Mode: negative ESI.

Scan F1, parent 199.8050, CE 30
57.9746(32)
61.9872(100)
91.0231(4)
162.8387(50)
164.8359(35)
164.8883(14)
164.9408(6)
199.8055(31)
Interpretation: Likely inorganic or metal-containing ion. Confidence 0.80. The spectrum may be mixed. It comes off at 559 s.

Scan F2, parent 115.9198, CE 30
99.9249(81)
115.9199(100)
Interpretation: Likely inorganic or metal-containing ion. This scan alone may not settle the call. Confidence 0.78. It comes off at 556 s.

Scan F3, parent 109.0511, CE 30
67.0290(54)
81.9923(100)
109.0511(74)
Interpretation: Best ion formula, uncertain: C3H9O4-. This scan alone may not settle the call. Much of the strong signal is not assigned to this ion. It comes off at 555 s.

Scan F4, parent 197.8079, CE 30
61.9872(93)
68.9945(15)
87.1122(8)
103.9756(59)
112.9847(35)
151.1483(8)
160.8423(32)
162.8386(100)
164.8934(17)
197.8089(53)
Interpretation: Likely inorganic or metal-containing ion. Confidence 0.80. The spectrum may be mixed. It comes off at 554 s.

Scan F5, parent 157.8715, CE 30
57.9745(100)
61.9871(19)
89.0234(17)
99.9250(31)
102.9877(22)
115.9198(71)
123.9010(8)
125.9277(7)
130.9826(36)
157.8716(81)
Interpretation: Likely inorganic or metal-containing ion. Confidence 0.80. The spectrum may be mixed. It comes off at 555 s.

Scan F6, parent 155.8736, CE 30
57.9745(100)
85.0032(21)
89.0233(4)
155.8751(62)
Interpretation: Likely inorganic or metal-containing ion. Confidence 0.80. It comes off at 556 s.

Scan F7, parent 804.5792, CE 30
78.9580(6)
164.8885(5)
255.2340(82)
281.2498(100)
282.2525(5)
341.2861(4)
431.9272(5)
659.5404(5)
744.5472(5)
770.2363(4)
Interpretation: Probably PC 34:1, C42H82NO8P, as [M+HCOO]-. Confidence 0.88. It comes off at 558 s.
Annotated peaks: m/z 255.2340 C16H31O2- | m/z 281.2498 C18H33O2- | m/z 659.5404 C38H76O6P-

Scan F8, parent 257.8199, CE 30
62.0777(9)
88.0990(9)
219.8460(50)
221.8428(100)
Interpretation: Likely inorganic or metal-containing ion. Confidence 0.80. It comes off at 558 s.

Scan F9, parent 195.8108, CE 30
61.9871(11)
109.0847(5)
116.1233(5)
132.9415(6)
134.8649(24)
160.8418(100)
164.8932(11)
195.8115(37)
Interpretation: Likely inorganic or metal-containing ion. This scan alone may not settle the call. Confidence 0.77. It comes off at 556 s.

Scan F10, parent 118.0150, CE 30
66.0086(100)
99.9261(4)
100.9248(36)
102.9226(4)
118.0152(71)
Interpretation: Ion formula C3H4NO4-; adduct and structure open. This scan alone may not settle the call. The spectrum may be mixed. It comes off at 555 s.

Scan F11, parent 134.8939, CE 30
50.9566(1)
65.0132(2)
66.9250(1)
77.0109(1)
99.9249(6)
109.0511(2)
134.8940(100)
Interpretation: Likely inorganic or metal-containing ion. This scan alone may not settle the call. Confidence 0.75. The spectrum may be mixed. It comes off at 555 s.

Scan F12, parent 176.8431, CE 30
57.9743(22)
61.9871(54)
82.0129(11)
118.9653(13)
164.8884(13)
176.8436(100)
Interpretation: Likely inorganic or metal-containing ion. Confidence 0.65. It comes off at 554 s.

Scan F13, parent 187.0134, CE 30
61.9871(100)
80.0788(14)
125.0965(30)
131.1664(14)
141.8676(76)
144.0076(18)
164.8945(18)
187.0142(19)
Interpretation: Likely inorganic or metal-containing ion. Confidence 0.80. It comes off at 557 s.

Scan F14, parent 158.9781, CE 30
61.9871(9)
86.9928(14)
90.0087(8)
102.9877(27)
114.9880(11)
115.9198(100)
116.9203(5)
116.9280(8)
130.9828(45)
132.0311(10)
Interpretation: Likely inorganic or metal-containing ion. Confidence 0.80. The spectrum may be mixed. It comes off at 554 s.

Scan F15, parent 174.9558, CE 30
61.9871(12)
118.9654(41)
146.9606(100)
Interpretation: Probably not a sample metabolite as such: calcium adduct ion, CaC3H3O6-. Confidence 0.89. It comes off at 556 s.

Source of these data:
Mass spectrometer: Thermo Q Exactive Orbitrap
Method: negative mode, reversed phase
Run type: pooled QC
Sample: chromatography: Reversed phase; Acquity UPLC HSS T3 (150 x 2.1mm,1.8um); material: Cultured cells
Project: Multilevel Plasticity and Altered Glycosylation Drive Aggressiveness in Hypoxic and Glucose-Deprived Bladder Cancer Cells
